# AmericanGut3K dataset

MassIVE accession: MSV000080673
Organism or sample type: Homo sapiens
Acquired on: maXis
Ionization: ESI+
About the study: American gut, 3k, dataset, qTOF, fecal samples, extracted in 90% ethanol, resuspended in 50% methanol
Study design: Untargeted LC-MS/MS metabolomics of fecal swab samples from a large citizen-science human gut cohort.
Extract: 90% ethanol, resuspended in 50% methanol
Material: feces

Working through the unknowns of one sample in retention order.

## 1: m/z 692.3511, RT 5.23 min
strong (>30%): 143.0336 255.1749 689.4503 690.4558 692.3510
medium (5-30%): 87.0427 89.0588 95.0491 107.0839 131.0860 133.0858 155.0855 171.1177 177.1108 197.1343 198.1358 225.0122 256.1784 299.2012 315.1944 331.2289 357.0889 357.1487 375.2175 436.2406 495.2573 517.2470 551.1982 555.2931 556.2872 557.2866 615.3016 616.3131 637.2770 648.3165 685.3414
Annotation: Best ion formula, uncertain: C32H54NO15+. Another ion of the same compound would help confirm this.
Fragment ions: 89.0588: C4H9O2+; 95.0491: C6H7O+; 131.0860: C10H11+; 143.0336: C6H7O4+; 155.0855: C12H11+; 255.1749: C18H23O+; 299.2012: C20H27O2+; 315.1944: C20H27O3+; 331.2289: C24H29N+•; 357.1487: C24H21O3+; 375.2175: C22H31O5+; 495.2573: C26H39O9+ (C6H15NO6 lost); 517.2470: C21H41O14+ (C11H13NO lost); 551.1982: C23H35O15+ (C9H19N lost); 556.2872: C31H42NO8+ (CH12O7 lost); 615.3016: C30H47O13+ (C2H7NO2 lost); 616.3131: C26H50NO15+ (C6H4 lost); 692.3510: C32H54NO15+ precursor

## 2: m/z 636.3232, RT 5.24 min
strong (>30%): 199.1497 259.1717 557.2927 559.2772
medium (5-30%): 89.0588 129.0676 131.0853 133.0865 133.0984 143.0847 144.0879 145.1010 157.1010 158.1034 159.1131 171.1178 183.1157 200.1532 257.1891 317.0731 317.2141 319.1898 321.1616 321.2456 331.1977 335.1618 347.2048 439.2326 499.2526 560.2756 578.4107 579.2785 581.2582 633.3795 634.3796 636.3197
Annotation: By mass alone: 157.1010 C12H13+, 145.1010 C11H13+, 143.0847 C11H11+, 131.0853 C10H11+, 89.0588 C4H9O2+. No formula scored well. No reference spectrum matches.

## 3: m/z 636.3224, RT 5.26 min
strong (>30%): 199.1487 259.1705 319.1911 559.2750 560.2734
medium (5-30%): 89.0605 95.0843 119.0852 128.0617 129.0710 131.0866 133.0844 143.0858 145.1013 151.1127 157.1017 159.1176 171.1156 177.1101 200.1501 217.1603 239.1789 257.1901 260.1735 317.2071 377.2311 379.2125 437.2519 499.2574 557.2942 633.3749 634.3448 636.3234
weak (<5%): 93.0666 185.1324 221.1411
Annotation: By mass alone: 157.1017 C12H13+, 145.1013 C11H13+, 143.0858 C11H11+, 119.0852 C9H11+, 89.0605 C4H9O2+. No formula scored well. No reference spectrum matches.

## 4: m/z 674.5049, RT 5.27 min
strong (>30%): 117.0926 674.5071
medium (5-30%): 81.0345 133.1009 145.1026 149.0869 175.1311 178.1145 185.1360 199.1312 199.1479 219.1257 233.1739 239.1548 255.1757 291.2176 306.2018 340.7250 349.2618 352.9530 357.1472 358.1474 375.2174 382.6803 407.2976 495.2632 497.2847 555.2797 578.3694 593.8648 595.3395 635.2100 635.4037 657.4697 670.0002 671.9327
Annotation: Ion formula C33H72NO12+; adduct and structure open. A better scan would help confirm this.

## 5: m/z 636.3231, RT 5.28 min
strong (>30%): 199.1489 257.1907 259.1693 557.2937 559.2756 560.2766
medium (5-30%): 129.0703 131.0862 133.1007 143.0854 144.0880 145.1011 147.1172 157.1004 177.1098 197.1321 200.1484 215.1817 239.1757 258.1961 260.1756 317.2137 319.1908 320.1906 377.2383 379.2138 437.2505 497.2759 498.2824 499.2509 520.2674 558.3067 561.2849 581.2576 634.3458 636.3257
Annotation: By mass alone: 157.1004 C12H13+, 147.1172 C11H15+, 145.1011 C11H13+, 143.0854 C11H11+, 131.0862 C10H11+, 129.0703 C10H9+. No formula scored well. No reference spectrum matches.

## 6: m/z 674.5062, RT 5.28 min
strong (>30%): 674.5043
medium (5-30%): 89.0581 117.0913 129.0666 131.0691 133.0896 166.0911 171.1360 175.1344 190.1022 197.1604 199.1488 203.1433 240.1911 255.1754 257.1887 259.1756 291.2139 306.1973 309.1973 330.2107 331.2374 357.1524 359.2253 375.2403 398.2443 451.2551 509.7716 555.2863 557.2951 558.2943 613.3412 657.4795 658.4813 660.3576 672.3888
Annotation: Ion formula C33H72NO12+; adduct and structure open. A better scan would help confirm this.

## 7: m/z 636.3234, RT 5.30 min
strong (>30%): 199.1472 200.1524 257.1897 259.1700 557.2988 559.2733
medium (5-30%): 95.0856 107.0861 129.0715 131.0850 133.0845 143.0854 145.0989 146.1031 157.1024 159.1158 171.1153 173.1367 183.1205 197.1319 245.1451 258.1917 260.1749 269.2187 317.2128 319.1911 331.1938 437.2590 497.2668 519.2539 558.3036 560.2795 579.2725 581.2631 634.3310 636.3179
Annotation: By mass alone: 159.1158 C12H15+, 143.0854 C11H11+, 131.0850 C10H11+, 107.0861 C8H11+, 95.0856 C7H11+. No formula scored well. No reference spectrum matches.

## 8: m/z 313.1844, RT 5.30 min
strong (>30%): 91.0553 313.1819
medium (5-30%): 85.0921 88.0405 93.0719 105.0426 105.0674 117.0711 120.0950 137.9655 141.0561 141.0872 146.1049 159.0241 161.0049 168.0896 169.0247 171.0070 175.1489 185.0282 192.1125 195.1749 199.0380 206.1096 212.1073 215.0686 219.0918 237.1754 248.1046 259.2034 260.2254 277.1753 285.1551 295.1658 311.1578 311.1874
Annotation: Best ion formula, uncertain: C17H29O3S+. A better scan would help confirm this.

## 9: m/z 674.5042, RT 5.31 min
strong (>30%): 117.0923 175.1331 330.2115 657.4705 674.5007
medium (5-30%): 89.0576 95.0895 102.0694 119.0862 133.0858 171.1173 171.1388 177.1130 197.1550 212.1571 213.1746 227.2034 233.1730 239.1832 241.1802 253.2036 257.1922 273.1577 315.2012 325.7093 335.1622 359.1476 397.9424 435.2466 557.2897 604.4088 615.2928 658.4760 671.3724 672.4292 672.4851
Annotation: Ion formula C33H72NO12+; adduct and structure open. A better scan would help confirm this.

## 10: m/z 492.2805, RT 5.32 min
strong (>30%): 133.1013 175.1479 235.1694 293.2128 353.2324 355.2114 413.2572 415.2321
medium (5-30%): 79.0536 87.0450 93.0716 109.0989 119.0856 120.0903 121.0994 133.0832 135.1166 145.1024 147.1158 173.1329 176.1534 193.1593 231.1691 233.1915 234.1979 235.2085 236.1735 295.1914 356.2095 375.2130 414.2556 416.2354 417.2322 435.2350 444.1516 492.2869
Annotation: Best ion formula, uncertain: C23H42NO10+.
Fragment ions: 79.0536: C6H7+; 119.0856: C9H11+; 135.1166: C10H15+; 147.1158: C11H15+; 173.1329: C13H17+; 175.1479: C13H19+; 193.1593: C13H21O+; 235.1694: C15H23O2+; 293.2128: C21H27N+•; 295.1914: C17H27O4+ (C6H15NO6 lost); 353.2324: C20H33O5+ (C3H9NO5 lost); 355.2114: C19H31O6+ (C4H11NO4 lost); 415.2321: C21H35O8+ (C2H7NO2 lost)

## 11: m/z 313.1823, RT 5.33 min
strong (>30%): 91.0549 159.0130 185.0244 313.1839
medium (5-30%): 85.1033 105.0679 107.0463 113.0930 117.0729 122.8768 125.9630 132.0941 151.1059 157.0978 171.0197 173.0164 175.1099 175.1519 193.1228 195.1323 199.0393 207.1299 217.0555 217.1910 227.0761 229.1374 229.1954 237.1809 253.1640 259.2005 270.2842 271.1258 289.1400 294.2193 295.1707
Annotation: Best ion formula, uncertain: C17H29O3S+. Some main peaks are unassigned, so the spectrum may be mixed.

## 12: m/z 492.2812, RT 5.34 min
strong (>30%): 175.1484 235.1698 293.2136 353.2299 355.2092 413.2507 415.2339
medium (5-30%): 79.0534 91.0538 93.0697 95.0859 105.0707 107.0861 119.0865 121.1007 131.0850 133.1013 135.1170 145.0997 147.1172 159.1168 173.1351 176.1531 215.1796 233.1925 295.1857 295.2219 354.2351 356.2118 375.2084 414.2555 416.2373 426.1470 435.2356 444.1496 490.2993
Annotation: Ion formula C23H42NO10+; adduct and structure open. A better scan would help confirm this.
Fragment ions: 79.0534: C6H7+; 91.0538: C7H7+; 93.0697: C7H9+; 95.0859: C7H11+; 105.0707: C8H9+; 107.0861: C8H11+; 121.1007: C9H13+; 131.0850: C10H11+; 135.1170: C10H15+; 147.1172: C11H15+; 159.1168: C12H15+; 175.1484: C13H19+; 215.1796: C16H23+; 235.1698: C15H23O2+; 293.2136: C21H27N+•; 353.2299: C20H33O5+ (C3H9NO5 lost); 355.2092: C19H31O6+ (C4H11NO4 lost); 413.2507: C22H37O7+ (CH5NO3 lost); 415.2339: C21H35O8+ (C2H7NO2 lost)

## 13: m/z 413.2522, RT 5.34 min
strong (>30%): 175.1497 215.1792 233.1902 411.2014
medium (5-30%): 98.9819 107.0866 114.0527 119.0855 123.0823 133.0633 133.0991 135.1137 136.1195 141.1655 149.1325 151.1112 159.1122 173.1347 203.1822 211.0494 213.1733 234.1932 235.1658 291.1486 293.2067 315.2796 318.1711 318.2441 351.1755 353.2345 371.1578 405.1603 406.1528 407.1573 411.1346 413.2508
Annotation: Best ion formula, uncertain: C22H37O7+. Some main peaks are unassigned, so the spectrum may be mixed.

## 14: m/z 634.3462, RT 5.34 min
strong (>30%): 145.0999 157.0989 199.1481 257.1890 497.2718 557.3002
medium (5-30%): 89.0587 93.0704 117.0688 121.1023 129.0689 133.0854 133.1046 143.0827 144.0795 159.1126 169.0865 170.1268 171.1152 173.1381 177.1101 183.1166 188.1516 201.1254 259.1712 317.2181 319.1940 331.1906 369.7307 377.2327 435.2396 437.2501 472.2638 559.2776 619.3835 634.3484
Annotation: Best ion formula, uncertain: C30H52NO13+. Another ion of the same compound would help confirm this.
Fragment ions: 89.0587: C4H9O2+; 93.0704: C7H9+; 117.0688: C9H9+; 129.0689: C10H9+; 144.0795: C10H10N+; 145.0999: C11H13+; 169.0865: C9H13O3+; 183.1166: C14H15+; 199.1481: C15H19+; 257.1890: C18H25O+; 319.1940: C22H25NO+•; 331.1906: C20H27O4+; 377.2327: C22H33O5+; 437.2501: C24H37O7+ (C6H15NO6 lost); 472.2638: C24H40O9+•; 497.2718: C26H41O9+ (C4H11NO4 lost); 634.3484: C30H52NO13+ precursor

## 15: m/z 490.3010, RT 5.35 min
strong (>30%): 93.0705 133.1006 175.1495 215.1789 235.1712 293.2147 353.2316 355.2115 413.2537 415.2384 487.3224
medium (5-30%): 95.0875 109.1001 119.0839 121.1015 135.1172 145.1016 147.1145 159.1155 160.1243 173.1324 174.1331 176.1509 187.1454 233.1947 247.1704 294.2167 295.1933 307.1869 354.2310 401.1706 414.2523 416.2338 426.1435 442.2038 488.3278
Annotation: Best ion formula, uncertain: C24H44NO9+. A better scan would help confirm this.

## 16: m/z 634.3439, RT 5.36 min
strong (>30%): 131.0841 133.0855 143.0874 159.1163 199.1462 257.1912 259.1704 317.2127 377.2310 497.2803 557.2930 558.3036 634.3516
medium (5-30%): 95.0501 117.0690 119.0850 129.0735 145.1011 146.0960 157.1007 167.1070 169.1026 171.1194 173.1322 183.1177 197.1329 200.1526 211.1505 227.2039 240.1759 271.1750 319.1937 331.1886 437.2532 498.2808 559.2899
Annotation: Best ion formula, uncertain: C30H52NO13+. Another ion of the same compound would help confirm this.
Fragment ions: 117.0690: C9H9+; 119.0850: C9H11+; 145.1011: C11H13+; 146.0960: C10H12N+; 157.1007: C12H13+; 159.1163: C12H15+; 167.1070: C10H15O2+; 173.1322: C13H17+; 197.1329: C15H17+; 317.2127: C23H27N+•; 319.1937: C22H25NO+•; 331.1886: C20H27O4+; 377.2310: C22H33O5+; 437.2532: C24H37O7+ (C6H15NO6 lost); 557.2930: C28H45O11+ (C2H7NO2 lost); 558.3036: C28H46O11+•
